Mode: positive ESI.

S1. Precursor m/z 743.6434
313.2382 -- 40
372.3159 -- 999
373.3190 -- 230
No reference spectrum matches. Formula candidates: C43H88N2O5P+ (95% of fragment height). Elutes at 10.7 min. CE 15.

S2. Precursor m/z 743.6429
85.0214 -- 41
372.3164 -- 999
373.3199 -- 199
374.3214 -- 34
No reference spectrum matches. Formula candidates: C43H88N2O5P+ (95% of fragment height). Elutes at 10.7 min. CE 15.

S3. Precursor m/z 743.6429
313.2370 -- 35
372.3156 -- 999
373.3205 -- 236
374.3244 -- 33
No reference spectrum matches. Formula candidates: C43H88N2O5P+ (94% of fragment height). Elutes at 10.7 min. CE 15.

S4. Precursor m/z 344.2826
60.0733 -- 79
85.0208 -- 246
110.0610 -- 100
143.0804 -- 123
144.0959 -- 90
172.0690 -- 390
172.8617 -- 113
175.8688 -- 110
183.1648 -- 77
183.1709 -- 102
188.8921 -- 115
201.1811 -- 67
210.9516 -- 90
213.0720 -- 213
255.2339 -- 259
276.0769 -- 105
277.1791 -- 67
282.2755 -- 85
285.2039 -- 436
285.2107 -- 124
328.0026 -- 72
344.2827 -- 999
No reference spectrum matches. No formula scored well. Mass differences fit C3H9N to 285.2107. Elutes at 10.8 min. CE 15.

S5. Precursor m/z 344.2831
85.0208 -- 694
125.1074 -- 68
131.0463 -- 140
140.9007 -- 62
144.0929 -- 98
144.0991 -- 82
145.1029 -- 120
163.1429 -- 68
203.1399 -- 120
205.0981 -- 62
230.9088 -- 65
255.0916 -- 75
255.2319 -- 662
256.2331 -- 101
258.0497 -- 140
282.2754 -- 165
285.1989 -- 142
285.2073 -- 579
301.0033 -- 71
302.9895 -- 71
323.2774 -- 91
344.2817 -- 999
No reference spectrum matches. No formula scored well. Mass differences fit C3H9N to 285.2073. Elutes at 10.8 min. CE 15.

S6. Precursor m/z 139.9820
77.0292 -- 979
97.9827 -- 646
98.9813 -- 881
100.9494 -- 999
Reads as inorganic or metal-containing ion. A better scan would help confirm this. (p = 0.78). Elutes at 10.9 min. CE 15.

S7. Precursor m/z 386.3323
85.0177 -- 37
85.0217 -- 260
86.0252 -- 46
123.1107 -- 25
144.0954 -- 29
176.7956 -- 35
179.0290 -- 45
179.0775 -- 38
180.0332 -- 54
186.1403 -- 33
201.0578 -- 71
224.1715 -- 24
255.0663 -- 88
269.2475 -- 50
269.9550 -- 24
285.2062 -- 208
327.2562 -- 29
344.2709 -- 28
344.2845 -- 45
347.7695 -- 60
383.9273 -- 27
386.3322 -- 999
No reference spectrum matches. No formula scored well. Mass differences fit C3H6 to 344.2845, C3H9N to 327.2562. Elutes at 10.9 min. CE 15.

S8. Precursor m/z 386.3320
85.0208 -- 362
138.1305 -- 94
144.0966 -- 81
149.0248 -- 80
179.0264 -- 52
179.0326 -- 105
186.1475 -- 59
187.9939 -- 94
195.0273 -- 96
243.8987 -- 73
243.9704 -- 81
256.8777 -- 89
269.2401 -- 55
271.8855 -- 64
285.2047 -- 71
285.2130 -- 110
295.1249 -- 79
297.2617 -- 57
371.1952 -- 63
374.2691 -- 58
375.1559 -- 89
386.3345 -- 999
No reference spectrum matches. No formula scored well. Elutes at 10.9 min. CE 15.

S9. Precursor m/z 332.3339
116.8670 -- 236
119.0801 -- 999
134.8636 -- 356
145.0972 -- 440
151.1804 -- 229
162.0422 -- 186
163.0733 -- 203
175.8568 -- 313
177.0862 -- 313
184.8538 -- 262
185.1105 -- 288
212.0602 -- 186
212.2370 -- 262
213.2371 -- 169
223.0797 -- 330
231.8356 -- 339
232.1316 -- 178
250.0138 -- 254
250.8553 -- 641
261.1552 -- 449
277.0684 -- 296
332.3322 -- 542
Ion formula C23H42N+; adduct and structure open. A better scan would help confirm this. Much of the strong signal is not assigned to this ion. Elutes at 11.0 min. CE 15.

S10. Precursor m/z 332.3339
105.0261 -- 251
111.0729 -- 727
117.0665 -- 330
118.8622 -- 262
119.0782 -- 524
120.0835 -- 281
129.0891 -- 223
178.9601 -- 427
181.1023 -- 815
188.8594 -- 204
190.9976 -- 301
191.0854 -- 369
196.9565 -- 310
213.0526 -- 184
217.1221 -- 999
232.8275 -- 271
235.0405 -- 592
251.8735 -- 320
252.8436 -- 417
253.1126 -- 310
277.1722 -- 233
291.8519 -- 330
Ion formula C23H42N+; adduct and structure open. A better scan would help confirm this. Much of the strong signal is not assigned to this ion. Elutes at 11.0 min. CE 15.

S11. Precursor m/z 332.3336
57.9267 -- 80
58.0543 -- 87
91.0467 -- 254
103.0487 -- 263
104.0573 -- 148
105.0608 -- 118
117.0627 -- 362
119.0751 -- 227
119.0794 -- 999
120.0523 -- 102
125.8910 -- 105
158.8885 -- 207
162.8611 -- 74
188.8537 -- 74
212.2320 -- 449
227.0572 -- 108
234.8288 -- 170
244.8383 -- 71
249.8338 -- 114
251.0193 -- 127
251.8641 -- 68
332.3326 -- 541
Ion formula C23H42N+; adduct and structure open. A better scan would help confirm this. Much of the strong signal is not assigned to this ion. Elutes at 11.1 min. CE 15.

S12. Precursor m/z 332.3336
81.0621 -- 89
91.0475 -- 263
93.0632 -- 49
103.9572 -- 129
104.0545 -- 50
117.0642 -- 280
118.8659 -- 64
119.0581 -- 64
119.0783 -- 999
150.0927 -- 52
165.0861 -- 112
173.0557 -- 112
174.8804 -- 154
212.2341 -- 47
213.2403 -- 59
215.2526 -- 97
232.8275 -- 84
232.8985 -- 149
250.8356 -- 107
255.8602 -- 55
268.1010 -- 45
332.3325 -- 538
Ion formula C23H42N+; adduct and structure open. A better scan would help confirm this. Much of the strong signal is not assigned to this ion. Elutes at 11.1 min. CE 15.

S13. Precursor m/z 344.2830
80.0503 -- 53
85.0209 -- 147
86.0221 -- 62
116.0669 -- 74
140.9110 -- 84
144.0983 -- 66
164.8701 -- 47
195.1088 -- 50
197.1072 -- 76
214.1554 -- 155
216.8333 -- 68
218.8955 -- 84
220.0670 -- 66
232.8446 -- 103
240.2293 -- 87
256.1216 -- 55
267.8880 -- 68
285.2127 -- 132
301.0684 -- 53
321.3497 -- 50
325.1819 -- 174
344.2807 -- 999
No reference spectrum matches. No formula scored well. Elutes at 11.1 min. CE 15.

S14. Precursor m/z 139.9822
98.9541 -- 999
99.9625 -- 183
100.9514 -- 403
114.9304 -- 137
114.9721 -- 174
Reads as inorganic or metal-containing ion. A better scan would help confirm this. (p = 0.78). Elutes at 11.1 min. CE 15.

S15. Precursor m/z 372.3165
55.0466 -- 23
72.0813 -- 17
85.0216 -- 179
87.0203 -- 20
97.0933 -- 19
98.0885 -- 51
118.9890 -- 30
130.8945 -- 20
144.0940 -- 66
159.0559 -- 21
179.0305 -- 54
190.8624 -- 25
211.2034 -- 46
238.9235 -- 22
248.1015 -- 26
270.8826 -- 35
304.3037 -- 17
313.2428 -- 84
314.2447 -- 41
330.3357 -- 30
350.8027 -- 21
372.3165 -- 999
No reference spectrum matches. No formula scored well. Mass differences fit C3H9N to 313.2428. Elutes at 11.2 min. CE 15.

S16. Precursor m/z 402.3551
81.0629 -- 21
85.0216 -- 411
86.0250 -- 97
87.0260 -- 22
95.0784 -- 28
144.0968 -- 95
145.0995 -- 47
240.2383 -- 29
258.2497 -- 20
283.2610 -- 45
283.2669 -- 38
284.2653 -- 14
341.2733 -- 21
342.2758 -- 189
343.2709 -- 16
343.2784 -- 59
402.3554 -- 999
Ion formula C23H48NO4+; adduct and structure open. A better scan would help confirm this. Elutes at 11.2 min. CE 15.

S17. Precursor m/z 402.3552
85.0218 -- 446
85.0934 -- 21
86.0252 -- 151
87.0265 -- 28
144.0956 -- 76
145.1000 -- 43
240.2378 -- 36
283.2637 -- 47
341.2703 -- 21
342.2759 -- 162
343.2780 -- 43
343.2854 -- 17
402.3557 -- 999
Ion formula C23H48NO4+; adduct and structure open. A better scan would help confirm this. Elutes at 11.3 min. CE 15.

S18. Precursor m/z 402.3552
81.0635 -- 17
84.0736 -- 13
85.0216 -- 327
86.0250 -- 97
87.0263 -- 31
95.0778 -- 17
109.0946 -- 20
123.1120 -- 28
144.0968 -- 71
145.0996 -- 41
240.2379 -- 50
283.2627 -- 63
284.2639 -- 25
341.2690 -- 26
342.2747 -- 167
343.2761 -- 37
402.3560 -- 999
Ion formula C23H48NO4+; adduct and structure open. A better scan would help confirm this. Elutes at 11.3 min. CE 15.

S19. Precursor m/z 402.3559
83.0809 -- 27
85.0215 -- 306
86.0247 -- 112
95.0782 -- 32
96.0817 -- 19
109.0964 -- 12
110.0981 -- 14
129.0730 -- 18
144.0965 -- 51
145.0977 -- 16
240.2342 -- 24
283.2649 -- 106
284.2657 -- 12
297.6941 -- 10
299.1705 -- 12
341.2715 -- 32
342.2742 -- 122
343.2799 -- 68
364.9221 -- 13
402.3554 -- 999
Ion formula C23H48NO4+; adduct and structure open. A better scan would help confirm this. Elutes at 11.3 min. CE 15.

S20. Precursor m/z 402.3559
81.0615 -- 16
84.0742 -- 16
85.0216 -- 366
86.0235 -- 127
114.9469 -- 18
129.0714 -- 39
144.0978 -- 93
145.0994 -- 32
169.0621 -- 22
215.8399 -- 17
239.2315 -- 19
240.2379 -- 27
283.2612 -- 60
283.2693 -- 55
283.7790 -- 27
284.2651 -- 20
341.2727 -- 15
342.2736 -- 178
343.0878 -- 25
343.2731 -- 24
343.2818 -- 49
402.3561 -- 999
Ion formula C23H48NO4+; adduct and structure open. A better scan would help confirm this. Elutes at 11.3 min. CE 15.

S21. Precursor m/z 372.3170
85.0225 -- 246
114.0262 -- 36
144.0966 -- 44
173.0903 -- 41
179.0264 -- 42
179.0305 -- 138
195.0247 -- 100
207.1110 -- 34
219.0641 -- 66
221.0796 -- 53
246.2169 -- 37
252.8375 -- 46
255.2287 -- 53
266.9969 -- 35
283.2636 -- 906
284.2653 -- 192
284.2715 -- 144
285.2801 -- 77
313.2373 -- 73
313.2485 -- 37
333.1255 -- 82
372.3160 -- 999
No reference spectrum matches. Formula candidates: C20H42N3O3+ (58% of fragment height). Elutes at 11.3 min. CE 15.

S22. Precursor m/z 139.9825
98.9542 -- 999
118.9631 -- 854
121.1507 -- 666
Reads as inorganic or metal-containing ion. A better scan would help confirm this. (p = 0.78). Elutes at 11.4 min. CE 15.

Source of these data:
Instrument: Waters SYNAPT G2-S
